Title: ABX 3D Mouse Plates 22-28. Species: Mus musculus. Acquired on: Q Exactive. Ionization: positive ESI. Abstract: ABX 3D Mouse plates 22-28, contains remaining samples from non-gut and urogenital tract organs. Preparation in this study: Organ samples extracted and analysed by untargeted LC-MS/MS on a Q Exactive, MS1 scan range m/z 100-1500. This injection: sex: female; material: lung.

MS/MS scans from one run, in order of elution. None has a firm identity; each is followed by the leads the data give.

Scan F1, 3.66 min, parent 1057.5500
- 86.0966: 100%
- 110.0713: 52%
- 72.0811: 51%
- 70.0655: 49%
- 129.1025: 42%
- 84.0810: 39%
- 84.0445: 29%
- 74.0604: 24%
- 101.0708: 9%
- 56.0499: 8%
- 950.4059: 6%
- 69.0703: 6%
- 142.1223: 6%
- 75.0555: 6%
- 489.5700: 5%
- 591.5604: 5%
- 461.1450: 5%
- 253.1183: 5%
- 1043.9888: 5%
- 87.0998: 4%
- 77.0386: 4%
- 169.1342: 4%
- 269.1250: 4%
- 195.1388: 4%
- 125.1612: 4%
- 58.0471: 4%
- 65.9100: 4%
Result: Fragments with one fitting formula: 129.1025 C6H13N2O+, 110.0713 C5H8N3+, 101.0708 C4H9N2O+, 86.0966 C5H12N+, 84.0810 C5H10N+, 84.0445 C4H6NO+, 75.0555 C2H7N2O+, 74.0604 C3H8NO+, 72.0811 C4H10N+, 70.0655 C4H8N+, 69.0703 C5H9+, 56.0499 C3H6N+.

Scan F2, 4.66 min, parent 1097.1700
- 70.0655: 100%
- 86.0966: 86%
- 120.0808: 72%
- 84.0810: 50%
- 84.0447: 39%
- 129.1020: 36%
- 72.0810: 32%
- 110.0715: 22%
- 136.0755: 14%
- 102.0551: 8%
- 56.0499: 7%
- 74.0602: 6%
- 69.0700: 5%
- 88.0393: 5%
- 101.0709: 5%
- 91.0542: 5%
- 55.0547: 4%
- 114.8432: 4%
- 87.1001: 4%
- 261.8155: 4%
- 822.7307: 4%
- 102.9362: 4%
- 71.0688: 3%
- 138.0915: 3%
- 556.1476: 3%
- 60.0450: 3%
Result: Fragments with one fitting formula: 136.0755 C8H10NO+, 129.1020 C6H13N2O+, 120.0808 C8H10N+, 110.0715 C5H8N3+, 102.0551 C4H8NO2+, 86.0966 C5H12N+, 84.0810 C5H10N+, 84.0447 C4H6NO+, 74.0602 C3H8NO+, 72.0810 C4H10N+, 70.0655 C4H8N+, 69.0700 C5H9+, 56.0499 C3H6N+.

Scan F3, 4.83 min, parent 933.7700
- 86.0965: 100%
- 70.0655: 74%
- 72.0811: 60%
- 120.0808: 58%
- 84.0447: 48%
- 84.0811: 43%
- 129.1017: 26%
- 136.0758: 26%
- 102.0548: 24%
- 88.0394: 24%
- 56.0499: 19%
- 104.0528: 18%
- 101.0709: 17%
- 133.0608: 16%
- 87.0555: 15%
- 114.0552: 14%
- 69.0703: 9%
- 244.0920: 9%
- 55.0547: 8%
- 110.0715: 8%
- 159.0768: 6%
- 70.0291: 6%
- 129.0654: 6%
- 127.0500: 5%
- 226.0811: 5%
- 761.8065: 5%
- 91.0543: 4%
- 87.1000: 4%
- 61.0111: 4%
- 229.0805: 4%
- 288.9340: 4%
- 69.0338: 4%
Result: Fragments with one fitting formula: 159.0768 C6H11N2O3+, 136.0758 C8H10NO+, 129.0654 C5H9N2O2+, 127.0500 C5H7N2O2+, 120.0808 C8H10N+, 114.0552 C5H8NO2+, 110.0715 C5H8N3+, 102.0548 C4H8NO2+, 101.0709 C4H9N2O+, 88.0394 C3H6NO2+, 87.0555 C3H7N2O+, 86.0965 C5H12N+, 84.0811 C5H10N+, 84.0447 C4H6NO+, 72.0811 C4H10N+, 70.0655 C4H8N+, 70.0291 C3H4NO+, 69.0703 C5H9+, 56.0499 C3H6N+, 55.0547 C4H7+.

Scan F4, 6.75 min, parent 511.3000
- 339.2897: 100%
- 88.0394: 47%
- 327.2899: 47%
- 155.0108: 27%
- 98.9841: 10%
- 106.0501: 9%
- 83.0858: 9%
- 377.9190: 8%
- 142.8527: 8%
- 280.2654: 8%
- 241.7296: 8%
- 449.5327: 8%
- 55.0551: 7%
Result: Fragments with one fitting formula: 106.0501 C3H8NO3+, 88.0394 C3H6NO2+, 83.0858 C6H11+.

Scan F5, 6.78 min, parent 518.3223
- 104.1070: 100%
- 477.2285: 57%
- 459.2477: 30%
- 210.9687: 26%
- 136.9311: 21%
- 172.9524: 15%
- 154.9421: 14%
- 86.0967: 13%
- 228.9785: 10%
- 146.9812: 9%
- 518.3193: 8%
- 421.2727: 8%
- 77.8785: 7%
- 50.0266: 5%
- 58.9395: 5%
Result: A weak lead: LPC 16:0, C24H50NO7P, [M+Na]+.
Assigned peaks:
518.3193 = precursor
459.2477 = C21H41NaO7P+
421.2727 = C21H42O6P+
146.9812 = C2H5NaO4P+
104.1070 = C5H14NO+
86.0967 = C5H12N+

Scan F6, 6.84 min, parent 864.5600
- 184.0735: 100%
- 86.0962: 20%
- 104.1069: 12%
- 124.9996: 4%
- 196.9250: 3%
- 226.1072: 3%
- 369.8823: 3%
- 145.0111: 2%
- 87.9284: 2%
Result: Fragments with one fitting formula: 104.1069 C5H14NO+, 86.0962 C5H12N+.

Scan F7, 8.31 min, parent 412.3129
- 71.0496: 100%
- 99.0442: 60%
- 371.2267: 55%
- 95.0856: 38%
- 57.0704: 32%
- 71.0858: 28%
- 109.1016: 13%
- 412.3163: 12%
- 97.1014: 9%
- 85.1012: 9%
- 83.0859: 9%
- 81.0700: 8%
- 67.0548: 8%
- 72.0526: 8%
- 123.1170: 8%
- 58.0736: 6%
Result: Tentative composition C24H43O5+. The selected precursor is its M+1 isotope peak.
